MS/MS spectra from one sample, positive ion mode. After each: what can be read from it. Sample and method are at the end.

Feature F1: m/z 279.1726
65.039|2%;69.070|13% [C5H9+];86.097|100% [C5H12N+];92.050|16% [C6H6N+];95.061|3%;108.045|18% [C6H6NO+];120.081|44% [C8H10N+];122.072|2%;124.088|27%;149.024|22% [C8H5O3+];156.012|14%;166.087|5% [C9H12NO2+];201.047|9%;204.045|28%;213.114|2%;219.058|15%;279.171|9% [precursor]
What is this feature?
[M+H]+ of C15H22N2O3; a weak lead is H-Ile-Phe, CCC(C)C(N)C(=O)NC(Cc1ccccc1)C(=O)O or something close to it. Confidence 0.55. It comes off at 4.0 min.
Candidates for C15H22N2O3 [M+H]+, with the chance of each: H-Ile-Phe, CCC(C)C(N)C(=O)NC(Cc1ccccc1)C(=O)O: 26%; H-Leu-Phe-OH, CC(C)CC(N)C(=O)NC(Cc1ccccc1)C(=O)O: 7%; not listed: 67%

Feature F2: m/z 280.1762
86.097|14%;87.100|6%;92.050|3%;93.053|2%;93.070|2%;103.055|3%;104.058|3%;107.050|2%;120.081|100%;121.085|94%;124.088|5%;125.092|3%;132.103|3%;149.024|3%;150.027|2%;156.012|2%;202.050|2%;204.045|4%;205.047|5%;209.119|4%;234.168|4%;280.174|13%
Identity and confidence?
[M+H]+ of C15H22N2O3; a weak lead is H-Ile-Phe, CCC(C)C(N)C(=O)NC(Cc1ccccc1)C(=O)O or something close to it. Class: Carboxylic acids and derivatives. What was isolated is the M+1 isotope of that ion. Confidence 0.65. It comes off at 4.1 min.

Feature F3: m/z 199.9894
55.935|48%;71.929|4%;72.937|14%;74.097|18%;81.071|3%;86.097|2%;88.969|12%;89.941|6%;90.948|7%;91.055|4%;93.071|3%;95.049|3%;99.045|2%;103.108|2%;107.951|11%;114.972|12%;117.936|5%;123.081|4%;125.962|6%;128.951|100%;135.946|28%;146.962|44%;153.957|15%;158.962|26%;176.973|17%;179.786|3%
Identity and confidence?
Reads as inorganic or metal-containing ion. Confidence 0.80. It comes off at 4.2 min.

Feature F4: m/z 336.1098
79.055|3%;86.097|4%;95.050|3%;97.065|6% [C6H9O+];101.060|4%;105.034|3%;105.070|7% [C8H9+];107.050|21% [C7H7O+];109.065|3%;115.076|3%;116.072|3%;119.050|6% [C8H7O+];121.065|4% [C8H9O+];123.045|85% [C7H7O2+];123.081|3%;125.060|3%;131.050|11% [C9H7O+];133.066|75% [C9H9O+];135.045|11% [C8H7O2+];137.024|14% [C7H5O3+];137.061|3%;145.065|22% [C10H9O+];147.044|3%;147.081|5% [C10H11O+];165.055|11% [C9H9O3+];169.087|2%;171.081|13% [C12H11O+];209.097|2%;236.084|5%;237.092|5%;239.108|3%;250.100|2%;265.124|100%;283.133|8%;301.072|4%;319.083|10% [C16H15O7+]
Identity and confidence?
Tentative composition C16H18NO7+. Confidence 0.55. It comes off at 4.1 min.

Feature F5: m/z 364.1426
55.018|7% [C3H3O+];55.055|11% [C4H7+];67.055|3%;71.049|4% [C4H7O+];72.081|100% [C4H10N+];81.034|3%;81.070|5% [C6H9+];91.055|4% [C7H7+];93.071|4%;97.065|6% [C6H9O+];107.050|9% [C7H7O+];115.075|4%;120.082|9% [C8H10N+];121.029|4% [C7H5O2+];122.027|6% [C3H8NO2S+];123.045|10% [C7H7O2+];125.070|4%;137.024|4% [C7H5O3+];147.044|3%;152.058|12%;152.071|7% [C8H10NO2+];165.055|10% [C9H9O3+];166.087|9% [C9H12NO2+];171.150|33%;182.058|4%;189.055|6% [C11H9O3+];194.083|4%;199.146|22%;229.092|4% [C11H17O3S+];241.088|4%;258.102|5% [C8H20NO6S+];301.107|6%;311.093|9%;328.123|3%;329.101|5%;364.143|10% [precursor]
What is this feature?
Ion C15H26NO7S+, likely [M+H]+ of C15H25NO7S; structure open. A better scan would help confirm this. Confidence 0.73. It comes off at 4.2 min.
Candidates for C15H25NO7S [M+H]+, with the chance of each: NC(CSC(CC(=O)CCCCCCCC(=O)O)C(=O)O)C(=O)O (in silico): 12%; not listed: 88%

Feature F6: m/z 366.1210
70.066|24%;79.055|10% [C6H7+];81.070|11% [C6H9+];91.054|7% [C7H7+];95.050|12% [C6H7O+];97.066|7% [C6H9O+];102.092|6%;105.070|6% [C8H9+];107.050|17% [C7H7O+];116.071|58%;120.081|21%;121.066|14% [C8H9O+];123.045|27% [C7H7O2+];133.029|10% [C8H5O2+];135.026|7%;135.045|20% [C8H7O2+];136.053|7%;136.062|18%;137.024|100% [C7H5O3+];139.040|13% [C7H7O3+];149.061|40% [C9H9O2+];150.064|12%;151.040|17% [C8H7O3+];152.048|6%;153.055|11% [C8H9O3+];163.040|8% [C9H7O3+];164.048|15% [C9H8O3+•];169.050|7% [C8H9O4+];177.056|6% [C10H9O3+];181.051|23% [C9H9O4+];182.058|9%;223.091|12%;301.074|10% [C16H13O6+];319.083|11% [C16H15O7+];331.082|12% [C17H15O7+];349.094|31% [C17H17O8+]
Best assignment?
Tentative composition C17H20NO8+. Another ion of the same compound would help confirm this. Confidence 0.69. It comes off at 4.0 min.

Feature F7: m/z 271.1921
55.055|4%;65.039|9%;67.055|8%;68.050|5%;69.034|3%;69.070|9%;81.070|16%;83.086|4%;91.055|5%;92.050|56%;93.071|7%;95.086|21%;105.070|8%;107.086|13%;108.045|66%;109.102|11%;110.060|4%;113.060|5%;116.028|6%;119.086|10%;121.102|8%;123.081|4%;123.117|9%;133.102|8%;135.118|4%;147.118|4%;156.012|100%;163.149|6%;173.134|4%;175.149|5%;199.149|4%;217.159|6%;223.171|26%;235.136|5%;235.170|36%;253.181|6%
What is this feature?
Tentative composition C15H27O4+. Much of the strong signal is not assigned to this ion. It comes off at 4.1 min.

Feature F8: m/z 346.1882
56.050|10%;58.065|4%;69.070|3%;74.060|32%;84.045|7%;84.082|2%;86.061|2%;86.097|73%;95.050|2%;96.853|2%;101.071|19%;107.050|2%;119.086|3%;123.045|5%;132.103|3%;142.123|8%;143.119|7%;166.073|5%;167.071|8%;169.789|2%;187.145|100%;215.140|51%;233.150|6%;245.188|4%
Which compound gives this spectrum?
Low-mass fragments fit 143.119 C7H15N2O+, 142.123 C8H16NO+, 101.071 C4H9N2O+, 86.097 C5H12N+, 84.045 C4H6NO+, 74.060 C3H8NO+, 56.050 C3H6N+. Possible markers: 86.097 (leucine or isoleucine immonium). No confident formula. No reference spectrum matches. It comes off at 4.1 min.

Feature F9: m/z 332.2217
60.045|21% [C2H6NO+];69.070|3%;70.065|6% [C4H8N+];72.045|2%;79.054|2%;86.097|98% [C5H12N+];87.056|18% [C3H7N2O+];93.071|2%;97.065|3%;116.071|13% [C5H10NO2+];121.102|6% [C9H13+];123.045|3%;128.107|10% [C7H14NO+];132.102|8% [C6H14NO2+];139.113|4% [C9H15O+];149.061|3%;153.055|2%;169.087|3%;173.129|100% [C8H17N2O2+];189.106|3%;201.124|47% [C9H17N2O3+];203.129|6%;259.191|6% [C14H27O4+]
Which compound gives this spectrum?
[M+H]+ of C15H29N3O5; a weak lead is Ser-Ile-Leu, CCC(C)C(NC(=O)C(N)CO)C(=O)NC(CC(C)C)C(=O)O or something close to it. Class: Carboxylic acids and derivatives. Confidence 0.51. It comes off at 4.1 min.
Candidates for C15H29N3O5 [M+H]+, with the chance of each: Ser-Ile-Ile, CCC(C)C(NC(=O)C(NC(=O)C(N)CO)C(C)CC)C(=O)O: 16%; Ser-Ile-Leu, CCC(C)C(NC(=O)C(N)CO)C(=O)NC(CC(C)C)C(=O)O: 10%; Ser-Leu-Leu, CC(C)CC(NC(=O)C(CC(C)C)NC(=O)C(N)CO)C(=O)O: 4%; Ser-Leu-Ile, CCC(C)C(NC(=O)C(CC(C)C)NC(=O)C(N)CO)C(=O)O: 4%; not listed: 66%

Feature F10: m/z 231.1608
55.018|10% [C3H3O+];55.055|31% [C4H7+];57.034|9% [C3H5O+];67.055|55% [C5H7+];69.070|22% [C5H9+];71.050|36% [C4H7O+];72.081|19%;79.055|25% [C6H7+];81.070|100% [C6H9+];83.050|27% [C5H7O+];83.086|21% [C6H11+];85.065|13% [C5H9O+];91.055|13% [C7H7+];93.070|56% [C7H9+];95.086|47% [C7H11+];97.065|65% [C6H9O+];97.102|13% [C7H13+];105.070|12% [C8H9+];107.086|30% [C8H11+];109.065|8% [C7H9O+];109.102|8% [C8H13+];117.071|11% [C9H9+];121.065|11% [C8H9O+];121.102|13% [C9H13+];123.081|9% [C8H11O+];125.097|9% [C8H13O+];131.086|14% [C10H11+];133.102|11% [C10H13+];135.118|29% [C10H15+];147.117|8% [C11H15+];149.133|29% [C11H17+];159.118|25% [C12H15+];167.143|19% [C11H19O+];177.128|25% [C12H17O+];195.139|93% [C12H19O2+];213.149|87% [C12H21O3+]
Which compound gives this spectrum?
Ion C12H23O4+, likely [M+H]+ of C12H22O4; structure open. Confidence 0.85. It comes off at 4.2 min.
Candidates for C12H22O4 [M+H]+, with the chance of each: Dodecanedioic acid, O=C(O)CCCCCCCCCCC(=O)O: 26%; not listed: 74%

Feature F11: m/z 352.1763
60.045|5%;72.081|14%;79.055|5% [C6H7+];81.070|4% [C6H9+];83.061|4%;95.050|5% [C6H7O+];105.071|16% [C8H9+];107.050|37% [C7H7O+];114.092|3%;120.012|4%;120.082|6%;121.029|4% [C7H5O2+];123.045|11% [C7H7O2+];131.050|7% [C9H7O+];133.065|100% [C9H9O+];137.025|5% [C7H5O3+];137.060|13% [C8H9O2+];149.060|4% [C9H9O2+];159.114|25%;161.061|30% [C10H9O2+];179.071|10% [C10H11O3+];187.109|7%;197.082|9% [C10H13O4+];209.097|5% [C15H13O+];228.135|6%;229.120|4%;235.113|4%;237.091|4%;253.088|5% [C16H13O3+];255.102|32% [C16H15O3+];255.126|4%;274.093|6%;281.118|90% [C18H17O3+];281.147|6%;299.129|9% [C18H19O4+];334.119|3%
Which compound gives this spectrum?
Ion C18H26NO6+, likely [M+NH4]+ of C18H22O6; structure open. Confidence 0.85. It comes off at 4.0 min.

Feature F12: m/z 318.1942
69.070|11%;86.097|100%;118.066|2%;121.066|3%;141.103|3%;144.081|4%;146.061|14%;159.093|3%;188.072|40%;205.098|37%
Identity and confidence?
Low-mass fragments fit 86.097 C5H12N+, 69.070 C5H9+. Possible markers: 86.097 (leucine or isoleucine immonium). No confident formula. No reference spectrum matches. It comes off at 4.0 min.

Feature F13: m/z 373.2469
69.070|6% [C5H9+];79.055|4%;83.061|27% [C4H7N2+];84.045|30% [C4H6NO+];84.081|4% [C5H10N+];86.097|100% [C5H12N+];101.071|7% [C4H9N2O+];123.045|3%;129.067|5% [C5H9N2O2+];131.119|5% [C6H15N2O+];132.103|31% [C6H14NO2+];151.040|6% [C8H7O3+];152.108|6% [C9H14NO+];169.134|4% [C9H17N2O+];185.130|3%;196.146|22% [C10H18N3O+];197.130|21% [C10H17N2O2+];214.156|10% [C10H20N3O2+];223.077|3%;224.140|8% [C11H18N3O2+];225.124|5% [C11H17N2O3+];240.229|2%;242.151|20% [C11H20N3O3+];243.136|3%;256.066|3%;292.332|3%;311.089|3%;343.120|4%;355.235|24% [C17H31N4O4+];356.216|3%
Best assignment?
[M+H]+ of C17H32N4O5; a weak lead is Gln-Leu-Ile, CCC(C)C(NC(=O)C(CC(C)C)NC(=O)C(N)CCC(N)=O)C(=O)O or something close to it. Confidence 0.52. It comes off at 4.1 min.
Candidates for C17H32N4O5 [M+H]+, with the chance of each: Gln-Ile-Leu, CCC(C)C(NC(=O)C(N)CCC(N)=O)C(=O)NC(CC(C)C)C(=O)O: 8%; Gln-Leu-Ile, CCC(C)C(NC(=O)C(CC(C)C)NC(=O)C(N)CCC(N)=O)C(=O)O: 5%; Gln-Leu-Leu, CC(C)CC(NC(=O)C(CC(C)C)NC(=O)C(N)CCC(N)=O)C(=O)O: 5%; not listed: 82%

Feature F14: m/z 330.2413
55.055|6% [C4H7+];72.081|100% [C4H10N+];86.097|7% [C5H12N+];171.150|31% [C9H19N2O+];199.145|27% [C10H19N2O2+];213.161|3%;231.172|4%
Identity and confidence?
Ion C16H32N3O4+, likely [M+H]+ of C16H31N3O4; structure open. Confidence 0.99. It comes off at 4.0 min.
Candidates for C16H31N3O4 [M+H]+, with the chance of each: Val-Val-Leu, CC(C)CC(NC(=O)C(NC(=O)C(N)C(C)C)C(C)C)C(=O)O: 29%; Val-Val-Ile, CCC(C)C(NC(=O)C(NC(=O)C(N)C(C)C)C(C)C)C(=O)O: 18%; not listed: 53%

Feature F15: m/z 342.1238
67.055|12% [C5H7+];79.055|6% [C6H7+];81.070|6% [C6H9+];86.097|7%;91.055|8% [C7H7+];93.070|8% [C7H9+];105.070|7% [C8H9+];107.050|18% [C7H7O+];107.086|5% [C8H11+];109.029|33% [C6H5O2+];109.102|6% [C8H13+];111.045|12% [C6H7O2+];111.081|13% [C7H11O+];116.071|5%;119.086|5% [C9H11+];121.102|5% [C9H13+];133.102|16% [C10H13+];135.117|6% [C10H15+];143.086|9% [C11H11+];145.102|7% [C11H13+];161.097|22% [C11H13O+];163.112|10% [C11H15O+];171.081|9% [C12H11O+];173.096|10% [C12H13O+];181.123|9% [C11H17O2+];189.092|29%;191.107|20%;207.102|23%;209.118|33%;225.113|100%;227.129|27%;242.140|6% [C12H20NO4+];289.075|10% [C12H17O6S+];306.101|8% [C12H20NO6S+];307.086|96% [C12H19O7S+];307.122|5%
Annotation?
Tentative composition C12H24NO8S+. Confidence 0.59. It comes off at 4.0 min.
Candidates for C12H20O8S [M+NH4]+, with the chance of each: O=C(O)CCCCCCCC(=O)CC(C(=O)O)S(=O)(=O)O (in silico): 11%; not listed: 89%

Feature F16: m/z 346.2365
56.050|7% [C3H6N+];58.066|5% [C3H8N+];69.070|3%;74.060|28% [C3H8NO+];81.070|3%;84.045|4% [C4H6NO+];86.061|4%;86.097|86% [C5H12N+];101.072|26% [C4H9N2O+];107.050|3%;109.065|3%;126.128|3%;128.072|3%;132.103|5% [C6H14NO2+];142.123|11% [C8H16NO+];143.118|9% [C7H15N2O+];166.073|6%;167.071|6% [C9H11O3+];187.145|100% [C9H19N2O2+];215.140|51% [C10H19N2O3+];233.152|3%;306.289|3%;328.125|5%
Annotation?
[M+H]+ of C16H31N3O5; a weak lead is Thr-Leu-Ile, CCC(C)C(NC(=O)C(CC(C)C)NC(=O)C(N)C(C)O)C(=O)O or something close to it. Class: Polypeptides. Confidence 0.52. It comes off at 4.1 min.
Candidates for C16H31N3O5 [M+H]+, with the chance of each: Thr-Ile-Ile, CCC(C)C(NC(=O)C(NC(=O)C(N)C(C)O)C(C)CC)C(=O)O: 13%; Thr-Ile-Leu, CCC(C)C(NC(=O)C(N)C(C)O)C(=O)NC(CC(C)C)C(=O)O: 7%; Thr-Leu-Ile, CCC(C)C(NC(=O)C(CC(C)C)NC(=O)C(N)C(C)O)C(=O)O: 5%; not listed: 75%

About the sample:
Species: Mus musculus
Instrument: Q Exactive
Title: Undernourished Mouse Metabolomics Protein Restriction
